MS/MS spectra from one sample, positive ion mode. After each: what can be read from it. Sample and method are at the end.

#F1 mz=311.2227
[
293.2136 / 1000 = C18H29O3+ (loss of H2O)
149.0619 / 435 = C9H9O2+
275.2006 / 409 = C18H27O2+ (loss of 2 H2O)
295.2236 / 400
277.2159 / 269
294.2151 / 201
107.0858 / 162 = C8H11+
97.1024 / 159 = C7H13+
247.2044 / 154
99.0796 / 151 = C6H11O+
]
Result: Best ion formula, uncertain: C18H31O4+. Observed at 339 s.

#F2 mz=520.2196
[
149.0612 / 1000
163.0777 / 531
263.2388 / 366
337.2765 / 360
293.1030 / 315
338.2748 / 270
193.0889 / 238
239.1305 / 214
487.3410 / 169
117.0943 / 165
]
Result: Composition C26H34NO10+; not identified further. A better scan would help confirm this. Observed at 338 s.

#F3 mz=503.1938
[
149.0614 / 1000 = C9H9O2+
193.0871 / 286 = C11H13O3+
150.0653 / 225
99.0453 / 159 = C5H7O2+
293.1035 / 101 = C15H17O6+
337.1300 / 97 = C17H21O7+
117.0925 / 82 = C6H13O2+
163.0791 / 76
294.1021 / 75
501.3159 / 69
]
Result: Ion C26H31O10+, likely [M+H]+ of C26H30O10; structure open. A better scan would help confirm this. Observed at 336 s.
Structure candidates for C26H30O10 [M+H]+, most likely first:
O=C(CCC(=O)OCCOCCOC(=O)c1ccccc1)OCCOCCOC(=O)c1ccccc1 (in silico) (0.20)
not listed (0.80)

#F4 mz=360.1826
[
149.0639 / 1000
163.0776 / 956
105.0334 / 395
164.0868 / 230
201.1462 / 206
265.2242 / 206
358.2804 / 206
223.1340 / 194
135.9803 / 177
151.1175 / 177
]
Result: Best ion formula, uncertain: C20H26NO5+. Much of the strong signal is not assigned to this ion. Observed at 338 s.

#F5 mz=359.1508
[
149.0611 / 1000 = C9H9O2+
163.0771 / 446 = C10H11O2+
105.0336 / 256 = C7H5O+
150.0666 / 225
305.2476 / 84
343.2456 / 84
110.0346 / 70
191.1441 / 70 = C13H19O+
201.1519 / 68
137.1022 / 67
]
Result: Tentatively Triethylene glycol dibenzoate, O=C(OCCOCCOCCOC(=O)c1ccccc1)c1ccccc1 (C20H22O6, [M+H]+). Observed at 332 s.
Structure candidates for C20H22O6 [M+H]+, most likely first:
Triethylene glycol dibenzoate, O=C(OCCOCCOCCOC(=O)c1ccccc1)c1ccccc1 (0.54)
[4-(2-ethoxyethoxycarbonyl)phenyl] 4-ethoxybenzoate, CCOCCOC(=O)c1ccc(OC(=O)c2ccc(OCC)cc2)cc1 (0.03)
not listed (0.43)

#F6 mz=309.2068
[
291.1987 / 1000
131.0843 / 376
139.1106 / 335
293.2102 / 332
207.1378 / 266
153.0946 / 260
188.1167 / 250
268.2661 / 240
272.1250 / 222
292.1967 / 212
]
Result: Composition C18H29O4+; not identified further. A better scan would help confirm this. Much of the strong signal is not assigned to this ion. Observed at 318 s.

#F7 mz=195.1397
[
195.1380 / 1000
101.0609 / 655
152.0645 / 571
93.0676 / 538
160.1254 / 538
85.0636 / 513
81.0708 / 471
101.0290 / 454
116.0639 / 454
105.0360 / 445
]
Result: Composition C12H19O2+; not identified further. Observed at 322 s.

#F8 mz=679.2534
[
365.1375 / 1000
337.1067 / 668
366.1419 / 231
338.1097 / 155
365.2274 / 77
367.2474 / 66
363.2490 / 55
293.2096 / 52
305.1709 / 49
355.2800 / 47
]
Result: Best ion formula, uncertain: C35H35N8O5S+. A better scan would help confirm this. Observed at 334 s.
Structure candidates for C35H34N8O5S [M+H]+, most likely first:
[C-]#[N+]C(=Cc1cc2c(s1)-c1ccc(N(C)CCOC(=O)NCc3ccc(COc4nc(N)nc5nc[nH]c45)cc3)cc1C2(C)C)C(=O)OC (0.21)
COC(=O)C(C#N)=Cc1cc2c(s1)-c1ccc(N(C)CCOC(=O)NCc3ccc(COc4nc(N)nc5nc[nH]c45)cc3)cc1C2(C)C (0.14)
not listed (0.65)

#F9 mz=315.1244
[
149.0615 / 1000 = C9H9O2+ (piece *CCOC(=O)c1ccccc1)
105.0346 / 158 = C7H5O+ benzoyl
150.0638 / 121
279.2355 / 35
295.2276 / 33
151.1149 / 32
268.2627 / 30
149.1347 / 29
277.2151 / 28
297.2437 / 27
]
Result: Likely Diethylene glycol dibenzoate, O=C(OCCOCCOC(=O)c1ccccc1)c1ccccc1 (C18H18O5, [M+H]+). A better scan would help confirm this. Observed at 322 s.
Structure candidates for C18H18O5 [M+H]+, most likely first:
Diethylene glycol dibenzoate, O=C(OCCOCCOC(=O)c1ccccc1)c1ccccc1 (0.83)
not listed (0.17)

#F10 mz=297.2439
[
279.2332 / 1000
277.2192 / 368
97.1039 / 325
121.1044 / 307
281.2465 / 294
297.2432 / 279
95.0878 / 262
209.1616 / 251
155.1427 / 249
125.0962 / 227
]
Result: Composition C18H33O3+; not identified further. Much of the strong signal is not assigned to this ion. Observed at 336 s.

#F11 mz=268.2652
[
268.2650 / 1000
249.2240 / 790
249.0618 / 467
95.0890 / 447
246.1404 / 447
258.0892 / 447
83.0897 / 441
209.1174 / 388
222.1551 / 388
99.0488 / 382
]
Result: Formula: undetermined. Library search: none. Observed at 321 s.

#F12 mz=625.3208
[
625.3218 / 1000 = precursor
437.2153 / 184 = C21H34NaO8+
623.2950 / 80
227.1269 / 77 = C10H20NaO4+
295.2267 / 75
171.0993 / 73 = C7H16NaO3+
337.1088 / 72
438.2215 / 71
417.2528 / 64
609.3412 / 62
]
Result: Best ion formula, uncertain: C30H50NaO12+. Observed at 319 s.

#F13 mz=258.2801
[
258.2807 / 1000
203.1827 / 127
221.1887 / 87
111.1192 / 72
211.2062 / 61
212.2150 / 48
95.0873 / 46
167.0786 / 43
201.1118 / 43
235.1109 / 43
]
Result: Formula: undetermined. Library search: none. Observed at 339 s.

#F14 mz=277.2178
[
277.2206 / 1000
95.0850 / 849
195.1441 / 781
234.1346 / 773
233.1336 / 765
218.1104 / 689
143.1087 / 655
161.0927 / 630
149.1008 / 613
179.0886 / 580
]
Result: Best ion formula, uncertain: C18H29O2+. Much of the strong signal is not assigned to this ion. Observed at 322 s.

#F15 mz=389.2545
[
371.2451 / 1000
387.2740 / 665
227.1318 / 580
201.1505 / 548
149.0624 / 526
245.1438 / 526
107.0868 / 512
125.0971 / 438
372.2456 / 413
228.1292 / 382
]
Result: Composition C20H37O7+; not identified further. A better scan would help confirm this. Observed at 335 s.

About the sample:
Source: Homo sapiens
Instrument: maXis
Preparation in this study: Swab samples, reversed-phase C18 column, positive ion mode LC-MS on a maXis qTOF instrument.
Method: C18 column, positive mode, maXis
Material: skin swab, foot
Project: Surferbiome Morocco
MassIVE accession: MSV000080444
